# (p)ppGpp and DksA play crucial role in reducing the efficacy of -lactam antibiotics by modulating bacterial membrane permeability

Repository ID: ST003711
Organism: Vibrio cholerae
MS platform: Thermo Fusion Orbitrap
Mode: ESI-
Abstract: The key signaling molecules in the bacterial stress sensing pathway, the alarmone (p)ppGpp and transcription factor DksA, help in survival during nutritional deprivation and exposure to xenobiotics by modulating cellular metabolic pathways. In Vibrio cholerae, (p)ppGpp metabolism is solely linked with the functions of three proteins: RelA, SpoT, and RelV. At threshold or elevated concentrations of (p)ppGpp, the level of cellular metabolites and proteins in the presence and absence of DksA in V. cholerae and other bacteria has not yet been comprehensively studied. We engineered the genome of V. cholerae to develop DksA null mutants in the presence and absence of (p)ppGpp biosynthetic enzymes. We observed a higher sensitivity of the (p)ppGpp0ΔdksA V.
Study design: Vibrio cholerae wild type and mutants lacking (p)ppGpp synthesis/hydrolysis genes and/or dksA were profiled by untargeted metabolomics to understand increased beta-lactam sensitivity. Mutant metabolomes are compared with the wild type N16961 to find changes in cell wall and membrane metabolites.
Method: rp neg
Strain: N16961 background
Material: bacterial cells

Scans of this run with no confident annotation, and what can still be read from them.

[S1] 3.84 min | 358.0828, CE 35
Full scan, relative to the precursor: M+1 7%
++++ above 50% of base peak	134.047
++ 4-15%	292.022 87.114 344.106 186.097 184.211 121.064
Unknown.

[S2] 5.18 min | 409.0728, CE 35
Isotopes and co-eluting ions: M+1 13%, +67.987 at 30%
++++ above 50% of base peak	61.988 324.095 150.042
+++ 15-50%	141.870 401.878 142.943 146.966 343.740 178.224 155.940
Likely inorganic or metal-containing ion. Estimated probability 0.65.

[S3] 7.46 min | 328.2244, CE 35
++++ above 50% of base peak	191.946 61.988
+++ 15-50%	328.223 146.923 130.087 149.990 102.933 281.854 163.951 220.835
No confident match or formula. The spectrum may be mixed.

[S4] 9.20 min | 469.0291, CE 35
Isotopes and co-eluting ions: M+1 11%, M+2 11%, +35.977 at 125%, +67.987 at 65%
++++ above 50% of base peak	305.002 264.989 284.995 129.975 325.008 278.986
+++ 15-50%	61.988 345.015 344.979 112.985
Unknown.

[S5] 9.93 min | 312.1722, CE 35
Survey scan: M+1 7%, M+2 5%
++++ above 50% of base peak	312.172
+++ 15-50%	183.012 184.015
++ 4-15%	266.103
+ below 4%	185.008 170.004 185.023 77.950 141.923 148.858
Likely formula C17H28O3S ([M-H]-, ion C17H27O3S-). Likely class: Benzene and substituted derivatives. The selected precursor is its M+1 isotope peak. Estimated probability 0.93.

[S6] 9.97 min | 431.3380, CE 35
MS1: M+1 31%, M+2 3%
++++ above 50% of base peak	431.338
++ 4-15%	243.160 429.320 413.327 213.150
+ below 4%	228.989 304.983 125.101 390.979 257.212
Assigned ions: 413.327 C24H45O5-, 257.212 C15H29O3-, 243.160 C13H23O4-, 213.150 C12H21O3-. Ion formula probably C24H47O6-.

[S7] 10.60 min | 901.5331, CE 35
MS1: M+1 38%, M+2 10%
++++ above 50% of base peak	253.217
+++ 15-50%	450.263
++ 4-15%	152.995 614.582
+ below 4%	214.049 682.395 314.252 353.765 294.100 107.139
Fragments: 450.263 C21H41NO7P-, 253.217 C16H29O2-, 152.995 C3H6O5P-. Ion formula probably C42H83N2O14P2-. Likely class: Glycerophospholipids. Estimated probability 0.85.

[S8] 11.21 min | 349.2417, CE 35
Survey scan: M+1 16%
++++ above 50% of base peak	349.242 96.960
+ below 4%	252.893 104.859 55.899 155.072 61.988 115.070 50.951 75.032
Ion formula probably C18H37O4S-. Likely class: Organic sulfuric acids and derivatives. A better scan would help confirm this. Estimated probability 0.69.
Chance of each structure for C18H38O4S [M-H]-: Sulfuric acid, monooctadecyl ester, CCCCCCCCCCCCCCCCCCOS(=O)(=O)O 30% | 16-methylheptadecyl hydrogen sulfate, CC(C)CCCCCCCCCCCCCCCOS(=O)(=O)O 3% | other 67%

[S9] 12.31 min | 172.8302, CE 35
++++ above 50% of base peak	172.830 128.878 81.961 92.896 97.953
Likely inorganic or metal-containing ion. Estimated probability 0.65. The spectrum may be mixed.
